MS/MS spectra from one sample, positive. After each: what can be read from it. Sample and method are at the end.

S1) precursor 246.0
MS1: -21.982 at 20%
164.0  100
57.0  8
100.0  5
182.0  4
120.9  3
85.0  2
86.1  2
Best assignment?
Reads as inorganic or metal-containing ion. RT = 274 s

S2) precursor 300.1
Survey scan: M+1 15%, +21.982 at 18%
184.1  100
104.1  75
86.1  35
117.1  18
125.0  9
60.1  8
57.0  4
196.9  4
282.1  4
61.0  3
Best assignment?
Tentative composition C9H23N3O6P+. RT = 295 s.
Candidates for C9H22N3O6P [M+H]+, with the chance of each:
  C[N+](C)(C)CCOP(=O)([O-])OCC(CO)OC(=N)N (in silico): 0.18
  other: 0.82

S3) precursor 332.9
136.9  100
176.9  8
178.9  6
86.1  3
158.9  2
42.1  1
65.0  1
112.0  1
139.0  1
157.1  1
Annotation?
Reads as inorganic or metal-containing ion. A better scan would help confirm this. RT = 301 s

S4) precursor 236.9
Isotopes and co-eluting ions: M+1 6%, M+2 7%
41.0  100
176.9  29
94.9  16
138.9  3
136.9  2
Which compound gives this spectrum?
Reads as inorganic or metal-containing ion. RT = 303 s

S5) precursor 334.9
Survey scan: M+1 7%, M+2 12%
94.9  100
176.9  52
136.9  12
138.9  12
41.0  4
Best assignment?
Reads as inorganic or metal-containing ion. RT = 303 s

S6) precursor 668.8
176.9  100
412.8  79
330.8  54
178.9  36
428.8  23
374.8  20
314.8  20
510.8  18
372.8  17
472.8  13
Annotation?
Reads as inorganic or metal-containing ion. RT = 303 s

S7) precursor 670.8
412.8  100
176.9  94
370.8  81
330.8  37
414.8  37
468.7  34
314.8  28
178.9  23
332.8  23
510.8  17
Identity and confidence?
Reads as inorganic or metal-containing ion. A better scan would help confirm this. RT = 304 s

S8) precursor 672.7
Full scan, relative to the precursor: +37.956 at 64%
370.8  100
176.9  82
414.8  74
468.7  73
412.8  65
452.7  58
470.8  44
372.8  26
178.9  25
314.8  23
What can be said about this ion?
Reads as inorganic or metal-containing ion. RT = 304 s

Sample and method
Organism: Homo sapiens
Instrument: ABI Sciex 6600 TripleTOF
Study design: Untargeted metabolomics of MCF-7 breast cancer cells comparing control cells with YEATS4 knockdown cells. The study tests how this histone crotonylation reader affects fatty acid metabolism. Pooled QC samples were also run.
Material: breast cancer cells
Genotype: wild type
Strain: MCF-7
Run details: chromatography: Reversed phase; ACQUITY UPLC BEH Amide (100 x 2.1mm,1.7um)
Dataset: Untargeted metabolomic profile in control and YEATS4 knockdown MCF-7 cells
